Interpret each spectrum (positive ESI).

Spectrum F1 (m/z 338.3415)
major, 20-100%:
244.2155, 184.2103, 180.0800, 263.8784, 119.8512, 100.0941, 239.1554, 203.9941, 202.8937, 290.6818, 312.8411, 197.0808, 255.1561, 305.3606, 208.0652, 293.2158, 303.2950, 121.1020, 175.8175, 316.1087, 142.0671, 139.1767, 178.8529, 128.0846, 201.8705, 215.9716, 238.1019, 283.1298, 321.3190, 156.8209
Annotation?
Ion formula probably C22H44NO+. A better scan would help confirm this. Much of the strong signal is not assigned to this ion. It comes off at 10.9 min. Collision energy 15.

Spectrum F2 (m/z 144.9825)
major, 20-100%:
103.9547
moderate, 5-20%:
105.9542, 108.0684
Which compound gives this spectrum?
Ion formula probably C5H2N2NaS+. A better scan would help confirm this. Much of the strong signal is not assigned to this ion. It comes off at 10.8 min. Collision energy 15.

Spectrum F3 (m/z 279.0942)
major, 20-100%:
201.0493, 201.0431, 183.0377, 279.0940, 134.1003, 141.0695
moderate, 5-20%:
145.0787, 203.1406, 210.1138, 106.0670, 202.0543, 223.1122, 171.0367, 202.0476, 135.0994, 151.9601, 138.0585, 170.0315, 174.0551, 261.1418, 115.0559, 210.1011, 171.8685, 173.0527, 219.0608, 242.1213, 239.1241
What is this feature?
Ion formula probably C18H16OP+. Much of the strong signal is not assigned to this ion. It comes off at 10.2 min. Collision energy 15.

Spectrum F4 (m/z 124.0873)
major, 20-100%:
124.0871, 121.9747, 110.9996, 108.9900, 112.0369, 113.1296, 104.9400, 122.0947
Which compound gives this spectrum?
Composition C6H10N3+; not identified further. A better scan would help confirm this. Much of the strong signal is not assigned to this ion. It comes off at 10.9 min. Collision energy 15.

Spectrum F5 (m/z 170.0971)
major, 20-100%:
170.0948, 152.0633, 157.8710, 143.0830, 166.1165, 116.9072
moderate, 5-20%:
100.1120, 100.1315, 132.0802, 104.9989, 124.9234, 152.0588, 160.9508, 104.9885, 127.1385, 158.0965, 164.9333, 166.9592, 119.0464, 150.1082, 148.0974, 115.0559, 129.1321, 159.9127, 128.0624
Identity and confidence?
Not annotated. It comes off at 10.5 min. Collision energy 15.

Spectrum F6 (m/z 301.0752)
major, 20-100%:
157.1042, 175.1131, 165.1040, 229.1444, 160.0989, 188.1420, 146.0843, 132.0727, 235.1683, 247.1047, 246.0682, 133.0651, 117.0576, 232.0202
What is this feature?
Composition C18H15NaOP+; not identified further. This ion alone may not settle the call. Much of the strong signal is not assigned to this ion. The spectrum may be mixed. It comes off at 10.6 min. Collision energy 15.

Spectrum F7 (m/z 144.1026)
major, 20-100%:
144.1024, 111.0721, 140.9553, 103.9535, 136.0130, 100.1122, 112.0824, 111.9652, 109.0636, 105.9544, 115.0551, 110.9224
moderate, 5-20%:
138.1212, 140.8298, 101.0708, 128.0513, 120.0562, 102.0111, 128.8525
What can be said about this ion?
Ion formula probably C7H14NO2+. A better scan would help confirm this. Much of the strong signal is not assigned to this ion. It comes off at 10.3 min. Collision energy 15.

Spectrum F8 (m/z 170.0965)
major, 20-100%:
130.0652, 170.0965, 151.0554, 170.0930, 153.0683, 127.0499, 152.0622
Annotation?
Composition C12H12N+; not identified further. It comes off at 10.9 min. Collision energy 15.

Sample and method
Instrument: Waters SYNAPT G2-S
